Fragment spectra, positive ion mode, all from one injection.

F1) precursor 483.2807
strong (>30%): 89.0589 [C4H9O2+] 133.0847 177.1125 221.1403
medium (5-30%): 166.0892 188.1041 210.1172 144.0772 87.0437 [C4H7O2+] 232.1295 178.1148 243.1519 90.0608 472.2899 80.0542 155.1009 199.1213 480.2714 481.3036
weak (<5%): 131.0683 265.1653 [C12H25O6+] 134.0885 102.0675 175.0962 480.7598 146.0940 107.0715 397.2408
ID: Ion formula probably C22H43O11+. Another ion of the same compound would help confirm this. (p = 0.57). Elutes at 3.4 min.

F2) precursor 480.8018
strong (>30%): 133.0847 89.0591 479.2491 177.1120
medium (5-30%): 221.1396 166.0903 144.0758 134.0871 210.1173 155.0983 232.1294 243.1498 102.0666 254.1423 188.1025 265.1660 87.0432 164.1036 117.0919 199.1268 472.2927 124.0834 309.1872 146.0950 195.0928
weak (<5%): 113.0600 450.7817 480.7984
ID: Small ions: 144.0758 C5H10N3O2+, 89.0591 C4H9O2+, 87.0432 C4H7O2+. Often a marker: 89.0591 (polyethylene glycol unit); isomers are possible. No formula scored well. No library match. Elutes at 3.4 min.

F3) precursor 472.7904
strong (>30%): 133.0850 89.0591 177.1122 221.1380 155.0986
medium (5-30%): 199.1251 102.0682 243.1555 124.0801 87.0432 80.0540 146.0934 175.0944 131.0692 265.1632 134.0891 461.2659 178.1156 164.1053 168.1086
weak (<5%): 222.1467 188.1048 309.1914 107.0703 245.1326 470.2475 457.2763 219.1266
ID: Small ions: 89.0591 C4H9O2+, 87.0432 C4H7O2+. Often a marker: 89.0591 (polyethylene glycol unit); isomers are possible. No formula scored well. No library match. Elutes at 3.4 min.

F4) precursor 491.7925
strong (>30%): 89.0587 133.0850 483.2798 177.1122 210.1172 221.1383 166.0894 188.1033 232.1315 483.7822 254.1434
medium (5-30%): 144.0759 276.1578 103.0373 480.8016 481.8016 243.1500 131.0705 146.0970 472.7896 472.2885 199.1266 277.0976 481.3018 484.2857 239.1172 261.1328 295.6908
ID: Small ions: 146.0970 C10H12N+, 144.0759 C5H10N3O2+, 131.0705 C6H11O3+, 89.0587 C4H9O2+. Often a marker: 89.0587 (polyethylene glycol unit); isomers are possible. No formula scored well. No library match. Elutes at 3.4 min.

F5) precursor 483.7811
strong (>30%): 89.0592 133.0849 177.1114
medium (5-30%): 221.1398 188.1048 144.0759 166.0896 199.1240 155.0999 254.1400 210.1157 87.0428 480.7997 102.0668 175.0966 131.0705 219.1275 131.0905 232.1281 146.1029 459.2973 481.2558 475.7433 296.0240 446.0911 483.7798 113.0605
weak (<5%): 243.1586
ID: Small ions: 144.0759 C5H10N3O2+, 131.0705 C6H11O3+, 89.0592 C4H9O2+. Often a marker: 89.0592 (polyethylene glycol unit); isomers are possible. No formula scored well. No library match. Elutes at 3.4 min.

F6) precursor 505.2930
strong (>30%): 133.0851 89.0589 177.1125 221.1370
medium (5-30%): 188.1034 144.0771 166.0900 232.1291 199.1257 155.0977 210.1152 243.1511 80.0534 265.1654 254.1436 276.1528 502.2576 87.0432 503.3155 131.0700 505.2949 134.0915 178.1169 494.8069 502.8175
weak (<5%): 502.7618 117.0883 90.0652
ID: Small ions: 89.0589 C4H9O2+, 87.0432 C4H7O2+. Often a marker: 89.0589 (polyethylene glycol unit); isomers are possible. No formula scored well. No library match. Elutes at 3.4 min.

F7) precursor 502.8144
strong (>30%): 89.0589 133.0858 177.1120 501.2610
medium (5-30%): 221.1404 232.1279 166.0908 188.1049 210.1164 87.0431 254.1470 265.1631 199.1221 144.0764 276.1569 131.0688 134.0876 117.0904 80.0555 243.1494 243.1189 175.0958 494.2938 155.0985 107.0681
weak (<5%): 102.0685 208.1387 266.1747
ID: Small ions: 89.0589 C4H9O2+, 87.0431 C4H7O2+. Often a marker: 89.0589 (polyethylene glycol unit); isomers are possible. No formula scored well. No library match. Elutes at 3.4 min.

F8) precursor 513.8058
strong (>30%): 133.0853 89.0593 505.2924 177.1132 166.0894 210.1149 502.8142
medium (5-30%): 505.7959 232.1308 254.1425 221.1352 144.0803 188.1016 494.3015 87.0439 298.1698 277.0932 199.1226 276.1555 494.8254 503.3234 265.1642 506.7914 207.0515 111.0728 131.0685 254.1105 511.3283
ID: Small ions: 144.0803 C10H10N+, 89.0593 C4H9O2+, 87.0439 C4H7O2+. Often a marker: 89.0593 (polyethylene glycol unit); isomers are possible. No formula scored well. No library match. Elutes at 3.4 min.

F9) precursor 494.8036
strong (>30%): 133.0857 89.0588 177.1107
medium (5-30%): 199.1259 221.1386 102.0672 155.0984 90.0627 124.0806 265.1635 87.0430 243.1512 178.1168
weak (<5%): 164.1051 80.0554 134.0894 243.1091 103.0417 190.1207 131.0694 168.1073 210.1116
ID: Small ions: 89.0588 C4H9O2+, 87.0430 C4H7O2+. Often a marker: 89.0588 (polyethylene glycol unit); isomers are possible. No formula scored well. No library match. Elutes at 3.4 min.

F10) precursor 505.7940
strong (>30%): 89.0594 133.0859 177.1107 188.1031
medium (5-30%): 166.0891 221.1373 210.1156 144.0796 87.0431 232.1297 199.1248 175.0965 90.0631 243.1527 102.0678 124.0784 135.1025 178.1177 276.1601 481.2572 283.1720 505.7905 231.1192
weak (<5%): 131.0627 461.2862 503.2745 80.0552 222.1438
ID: Small ions: 144.0796 C10H10N+, 89.0594 C4H9O2+, 87.0431 C4H7O2+. Often a marker: 89.0594 (polyethylene glycol unit); isomers are possible. No formula scored well. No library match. Elutes at 3.4 min.

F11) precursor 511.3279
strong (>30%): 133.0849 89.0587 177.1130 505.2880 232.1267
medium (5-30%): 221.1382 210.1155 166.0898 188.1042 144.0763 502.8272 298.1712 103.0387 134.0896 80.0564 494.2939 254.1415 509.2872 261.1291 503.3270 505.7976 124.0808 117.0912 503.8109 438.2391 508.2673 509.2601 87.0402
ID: Ion formula probably C28H47O8+. This scan alone may not settle the call. Elutes at 3.4 min.

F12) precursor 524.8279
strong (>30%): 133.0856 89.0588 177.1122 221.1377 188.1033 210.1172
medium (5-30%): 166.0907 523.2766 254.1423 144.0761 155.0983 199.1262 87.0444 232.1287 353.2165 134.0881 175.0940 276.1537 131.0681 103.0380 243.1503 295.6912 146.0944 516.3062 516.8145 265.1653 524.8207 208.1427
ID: Small ions: 144.0761 C5H10N3O2+, 103.0380 C4H7O3+, 89.0588 C4H9O2+, 87.0444 C4H7O2+. Often a marker: 89.0588 (polyethylene glycol unit); isomers are possible. No formula scored well. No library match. Elutes at 3.5 min.

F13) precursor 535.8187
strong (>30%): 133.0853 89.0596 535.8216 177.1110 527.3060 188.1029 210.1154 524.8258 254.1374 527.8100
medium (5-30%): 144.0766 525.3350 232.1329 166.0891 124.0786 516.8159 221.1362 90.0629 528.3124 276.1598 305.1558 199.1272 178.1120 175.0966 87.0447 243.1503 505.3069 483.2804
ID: Small ions: 89.0596 C4H9O2+, 87.0447 C4H7O2+. Often a marker: 89.0596 (polyethylene glycol unit); isomers are possible. No formula scored well. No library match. Elutes at 3.5 min.

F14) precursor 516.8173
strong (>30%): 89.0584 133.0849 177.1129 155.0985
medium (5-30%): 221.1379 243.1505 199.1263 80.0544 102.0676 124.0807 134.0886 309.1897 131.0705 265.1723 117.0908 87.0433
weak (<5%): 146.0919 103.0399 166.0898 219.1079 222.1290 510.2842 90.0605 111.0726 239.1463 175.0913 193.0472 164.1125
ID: Small ions: 131.0705 C6H11O3+, 87.0433 C4H7O2+. No formula scored well. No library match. Elutes at 3.5 min.

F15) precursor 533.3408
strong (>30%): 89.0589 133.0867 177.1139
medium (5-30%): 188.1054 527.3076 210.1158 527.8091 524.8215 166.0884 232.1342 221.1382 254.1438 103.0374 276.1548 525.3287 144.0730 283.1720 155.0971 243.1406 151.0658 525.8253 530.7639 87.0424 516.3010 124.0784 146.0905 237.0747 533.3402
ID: Small ions: 89.0589 C4H9O2+. Often a marker: 89.0589 (polyethylene glycol unit); isomers are possible. No formula scored well. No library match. Elutes at 3.5 min.

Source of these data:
Species: Homo sapiens
MS platform: maXis impact HD
Extract: 90% ethanol-water
Method: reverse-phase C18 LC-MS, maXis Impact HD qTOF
Material: stool (fecal swab)
Data set: American Gut Phase 1 - Metabolomics
Accession: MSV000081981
